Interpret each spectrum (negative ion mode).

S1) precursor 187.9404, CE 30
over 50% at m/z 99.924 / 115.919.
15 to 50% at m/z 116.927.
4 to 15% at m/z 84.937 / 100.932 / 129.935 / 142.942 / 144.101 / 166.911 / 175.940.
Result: Reads as inorganic or metal-containing ion. Elutes at 4.1 min.

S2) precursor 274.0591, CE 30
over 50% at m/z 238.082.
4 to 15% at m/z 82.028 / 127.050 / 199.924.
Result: Tentatively N-(2,6-dioxopiperidin-3-yl)-5-oxopyrrolidine-2-carboxamide, O=C1CCC(NC(=O)C2CCC(=O)N2)C(=O)N1 or a related isomer (C10H13N3O4, [M+Cl]-). Class: Carboxylic acids and derivatives. Elutes at 4.2 min.
Possible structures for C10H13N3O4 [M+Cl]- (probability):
N-(2,6-dioxopiperidin-3-yl)-5-oxopyrrolidine-2-carboxamide, O=C1CCC(NC(=O)C2CCC(=O)N2)C(=O)N1, p=0.62
not listed, p=0.38
Peaks:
82.028: C4H4NO-
127.050: C5H7N2O2-
238.082: C10H12N3O4-

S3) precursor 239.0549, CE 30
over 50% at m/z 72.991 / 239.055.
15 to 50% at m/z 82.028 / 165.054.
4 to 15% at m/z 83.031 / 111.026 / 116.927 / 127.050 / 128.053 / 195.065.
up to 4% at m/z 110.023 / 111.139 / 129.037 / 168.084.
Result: Ion formula probably C11H11O6-. Elutes at 4.0 min.
Peaks:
72.991: C2HO3-
165.054: C9H9O3-
195.065: C10H11O4-
239.055: precursor

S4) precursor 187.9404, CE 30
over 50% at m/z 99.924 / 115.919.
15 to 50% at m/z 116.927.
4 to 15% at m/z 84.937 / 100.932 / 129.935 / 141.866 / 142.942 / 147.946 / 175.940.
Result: Reads as inorganic or metal-containing ion. Elutes at 4.3 min.

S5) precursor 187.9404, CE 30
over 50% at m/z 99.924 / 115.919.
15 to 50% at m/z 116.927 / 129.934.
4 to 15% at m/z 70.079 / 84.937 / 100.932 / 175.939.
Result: Reads as inorganic or metal-containing ion. Elutes at 4.2 min.

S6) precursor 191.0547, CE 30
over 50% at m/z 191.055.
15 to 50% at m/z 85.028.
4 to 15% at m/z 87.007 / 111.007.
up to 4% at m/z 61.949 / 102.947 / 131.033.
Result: Ion formula probably C7H11O6-. Elutes at 4.0 min.
Peaks:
85.028: C4H5O2-
87.007: C3H3O3-
111.007: C5H3O3-
131.033: C5H7O4-
191.055: precursor

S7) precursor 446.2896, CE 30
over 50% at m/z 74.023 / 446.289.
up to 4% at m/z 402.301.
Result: Ion formula probably C26H40NO5-. Elutes at 3.9 min.
Possible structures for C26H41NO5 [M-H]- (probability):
7-oxo-glycolithocholate, CC(CCC(=O)NCC(=O)O)C1CCC2C3C(=O)CC4CC(O)CCC4(C)C3CCC12C, p=0.21
CC(CCC(=O)NCC(=O)O)C1CCC2C3CCC4CC(=O)CCC4(C)C3CC(O)C12C (in silico), p=0.04
not listed, p=0.75
Peaks:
74.023: C2H4NO2-
446.289: precursor

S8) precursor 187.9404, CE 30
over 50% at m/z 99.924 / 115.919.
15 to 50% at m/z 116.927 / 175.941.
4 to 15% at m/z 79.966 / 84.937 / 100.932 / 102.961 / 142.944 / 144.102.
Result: Reads as inorganic or metal-containing ion. Elutes at 4.0 min.

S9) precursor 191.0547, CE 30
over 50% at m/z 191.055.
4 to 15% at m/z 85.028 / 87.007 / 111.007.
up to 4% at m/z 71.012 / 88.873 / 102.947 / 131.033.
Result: Ion formula probably C7H11O6-. Elutes at 4.1 min.
Peaks:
71.012: C3H3O2-
85.028: C4H5O2-
87.007: C3H3O3-
111.007: C5H3O3-
131.033: C5H7O4-
191.055: precursor

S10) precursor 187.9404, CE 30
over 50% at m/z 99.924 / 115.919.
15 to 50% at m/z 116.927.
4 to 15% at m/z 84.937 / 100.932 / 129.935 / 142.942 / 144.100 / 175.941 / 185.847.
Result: Reads as inorganic or metal-containing ion. Elutes at 3.9 min.

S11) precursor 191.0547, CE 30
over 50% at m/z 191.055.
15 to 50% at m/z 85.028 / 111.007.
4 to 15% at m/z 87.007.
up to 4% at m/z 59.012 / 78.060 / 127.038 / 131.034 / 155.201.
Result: Ion formula probably C7H11O6-. Elutes at 3.9 min.
Peaks:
85.028: C4H5O2-
87.007: C3H3O3-
111.007: C5H3O3-
127.038: C6H7O3-
131.034: C5H7O4-
191.055: precursor

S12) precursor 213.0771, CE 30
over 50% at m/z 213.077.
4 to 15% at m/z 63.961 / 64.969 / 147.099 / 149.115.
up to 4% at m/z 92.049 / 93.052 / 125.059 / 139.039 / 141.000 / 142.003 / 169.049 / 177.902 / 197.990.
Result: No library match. Formula: undetermined. By mass alone: 92.049 C6H6N-. Elutes at 3.9 min.

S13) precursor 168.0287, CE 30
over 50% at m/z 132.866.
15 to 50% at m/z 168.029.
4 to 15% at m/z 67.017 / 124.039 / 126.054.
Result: The ion is C7H6NO4-. Much of the strong signal is not assigned to this ion. Elutes at 4.0 min.

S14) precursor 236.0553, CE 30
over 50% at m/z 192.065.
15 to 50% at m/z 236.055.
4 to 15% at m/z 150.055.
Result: Ion C11H10NO5-, likely [M-H]- of C11H11NO5; structure open. Elutes at 3.9 min.
Possible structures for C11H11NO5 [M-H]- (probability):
5-acetamido-2-acetyloxybenzoic acid, CC(=O)Nc1ccc(OC(C)=O)c(C(=O)O)c1, p=0.07
2-acetamido-3-(3,4-dihydroxyphenyl)prop-2-enoic acid, CC(=O)NC(=Cc1ccc(O)c(O)c1)C(=O)O, p=0.03
not listed, p=0.90
Peaks:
150.055: C8H8NO2-
192.065: C10H10NO3-
236.055: precursor

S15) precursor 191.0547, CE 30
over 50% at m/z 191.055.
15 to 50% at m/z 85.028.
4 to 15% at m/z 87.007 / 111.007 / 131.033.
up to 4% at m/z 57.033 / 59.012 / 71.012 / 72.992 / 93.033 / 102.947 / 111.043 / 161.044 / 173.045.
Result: The ion is C7H11O6-. A better scan would help confirm this. Elutes at 4.3 min.
Peaks:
57.033: C3H5O-
71.012: C3H3O2-
72.992: C2HO3-
85.028: C4H5O2-
87.007: C3H3O3-
93.033: C6H5O-
111.007: C5H3O3-
111.043: C6H7O2-
131.033: C5H7O4-
161.044: C6H9O5-
173.045: C7H9O5-
191.055: precursor

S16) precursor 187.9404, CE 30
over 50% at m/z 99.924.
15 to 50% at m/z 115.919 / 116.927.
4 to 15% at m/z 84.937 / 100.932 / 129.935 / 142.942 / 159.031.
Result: Reads as inorganic or metal-containing ion. Elutes at 4.1 min.

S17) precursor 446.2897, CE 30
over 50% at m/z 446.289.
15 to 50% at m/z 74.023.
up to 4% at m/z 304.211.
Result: Ion formula probably C26H40NO5-. Elutes at 4.0 min.
Possible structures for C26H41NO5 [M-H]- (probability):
7-oxo-glycolithocholate, CC(CCC(=O)NCC(=O)O)C1CCC2C3C(=O)CC4CC(O)CCC4(C)C3CCC12C, p=0.21
CC(CCC(=O)NCC(=O)O)C1CCC2C3CCC4CC(=O)CCC4(C)C3CC(O)C12C (in silico), p=0.04
not listed, p=0.75
Peaks:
74.023: C2H4NO2-
304.211: C15H30NO5-
446.289: precursor

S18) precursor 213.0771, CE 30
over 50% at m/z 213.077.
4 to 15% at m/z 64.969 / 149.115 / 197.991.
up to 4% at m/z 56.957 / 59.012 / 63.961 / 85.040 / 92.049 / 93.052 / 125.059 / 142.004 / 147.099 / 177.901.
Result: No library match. Formula: undetermined. By mass alone: 59.012 C2H3O2-. Elutes at 4.1 min.

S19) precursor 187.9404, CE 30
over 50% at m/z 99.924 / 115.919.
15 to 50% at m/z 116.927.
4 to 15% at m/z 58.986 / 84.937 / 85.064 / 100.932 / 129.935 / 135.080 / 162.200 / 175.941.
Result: Reads as inorganic or metal-containing ion. Elutes at 4.2 min.

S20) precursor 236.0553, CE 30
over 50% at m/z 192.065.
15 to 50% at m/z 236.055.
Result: [M-H]- of C11H11NO5; best candidate, uncertain: O=C(CN1C(=O)CCC1C(=O)O)c1ccco1. Elutes at 4.0 min.
Possible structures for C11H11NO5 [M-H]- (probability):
O=C(CN1C(=O)CCC1C(=O)O)c1ccco1, p=0.54
5-[(2,6-dioxopiperidin-1-yl)methyl]furan-2-carboxylic acid, O=C(O)c1ccc(CN2C(=O)CCCC2=O)o1, p=0.03
not listed, p=0.43
Peaks:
192.065: C10H10NO3-
236.055: precursor

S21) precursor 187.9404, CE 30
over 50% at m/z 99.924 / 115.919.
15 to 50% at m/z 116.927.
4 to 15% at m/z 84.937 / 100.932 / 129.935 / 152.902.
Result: Reads as inorganic or metal-containing ion. Elutes at 4.0 min.

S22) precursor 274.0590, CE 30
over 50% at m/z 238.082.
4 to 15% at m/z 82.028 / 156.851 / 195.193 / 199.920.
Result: Tentatively N-(2,6-dioxopiperidin-3-yl)-5-oxopyrrolidine-2-carboxamide, O=C1CCC(NC(=O)C2CCC(=O)N2)C(=O)N1 or a related isomer (C10H13N3O4, [M+Cl]-). Class: Carboxylic acids and derivatives. A better scan would help confirm this. Elutes at 4.2 min.
Possible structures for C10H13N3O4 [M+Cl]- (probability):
N-(2,6-dioxopiperidin-3-yl)-5-oxopyrrolidine-2-carboxamide, O=C1CCC(NC(=O)C2CCC(=O)N2)C(=O)N1, p=0.56
not listed, p=0.44
Peaks:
82.028: C4H4NO-
238.082: C10H12N3O4-

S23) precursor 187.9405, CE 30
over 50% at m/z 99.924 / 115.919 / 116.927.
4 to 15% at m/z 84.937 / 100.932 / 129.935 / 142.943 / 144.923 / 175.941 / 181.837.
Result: Reads as inorganic or metal-containing ion. Elutes at 4.3 min.

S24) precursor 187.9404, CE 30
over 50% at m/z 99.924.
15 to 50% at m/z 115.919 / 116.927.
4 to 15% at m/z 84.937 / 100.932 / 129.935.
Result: Reads as inorganic or metal-containing ion. Elutes at 3.9 min.

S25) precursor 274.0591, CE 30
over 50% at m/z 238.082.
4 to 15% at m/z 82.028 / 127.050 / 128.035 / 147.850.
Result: Tentatively N-(2,6-dioxopiperidin-3-yl)-5-oxopyrrolidine-2-carboxamide, O=C1CCC(NC(=O)C2CCC(=O)N2)C(=O)N1 or a related isomer (C10H13N3O4, [M+Cl]-). Class: Carboxylic acids and derivatives. Elutes at 4.1 min.
Possible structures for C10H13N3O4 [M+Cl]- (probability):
N-(2,6-dioxopiperidin-3-yl)-5-oxopyrrolidine-2-carboxamide, O=C1CCC(NC(=O)C2CCC(=O)N2)C(=O)N1, p=0.62
not listed, p=0.38
Peaks:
82.028: C4H4NO-
127.050: C5H7N2O2-
238.082: C10H12N3O4-

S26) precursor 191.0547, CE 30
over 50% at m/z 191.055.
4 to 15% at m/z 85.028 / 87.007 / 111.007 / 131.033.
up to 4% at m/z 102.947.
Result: Ion formula probably C7H11O6-. Elutes at 4.1 min.
Peaks:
85.028: C4H5O2-
87.007: C3H3O3-
111.007: C5H3O3-
131.033: C5H7O4-
191.055: precursor

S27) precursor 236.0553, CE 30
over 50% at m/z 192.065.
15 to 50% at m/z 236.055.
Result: [M-H]- of C11H11NO5; best candidate, uncertain: O=C(CN1C(=O)CCC1C(=O)O)c1ccco1. Elutes at 4.0 min.
Possible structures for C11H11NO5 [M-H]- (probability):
O=C(CN1C(=O)CCC1C(=O)O)c1ccco1, p=0.55
5-[(2,6-dioxopiperidin-1-yl)methyl]furan-2-carboxylic acid, O=C(O)c1ccc(CN2C(=O)CCCC2=O)o1, p=0.03
not listed, p=0.42
Peaks:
192.065: C10H10NO3-
236.055: precursor

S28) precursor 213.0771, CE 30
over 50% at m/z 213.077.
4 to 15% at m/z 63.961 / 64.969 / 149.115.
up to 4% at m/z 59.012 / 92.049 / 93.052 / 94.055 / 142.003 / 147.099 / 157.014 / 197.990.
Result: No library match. Formula: undetermined. Losses from the precursor: C4H8 to 157.014. By mass alone: 92.049 C6H6N-. Elutes at 4.2 min.

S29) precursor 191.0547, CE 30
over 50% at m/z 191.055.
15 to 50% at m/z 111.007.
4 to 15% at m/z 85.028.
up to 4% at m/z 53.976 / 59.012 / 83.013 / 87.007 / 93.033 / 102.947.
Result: The ion is C7H11O6-. A better scan would help confirm this. Elutes at 4.2 min.
Peaks:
59.012: C2H3O2-
83.013: C4H3O2-
85.028: C4H5O2-
87.007: C3H3O3-
93.033: C6H5O-
111.007: C5H3O3-
191.055: precursor

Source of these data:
Organism: Homo sapiens
Instrument: Thermo Q Exactive Plus Orbitrap
Sample: material: jejunum lumen supernatant; method: HILIC, negative mode; time: time point 14; factor: Time point 14
Study: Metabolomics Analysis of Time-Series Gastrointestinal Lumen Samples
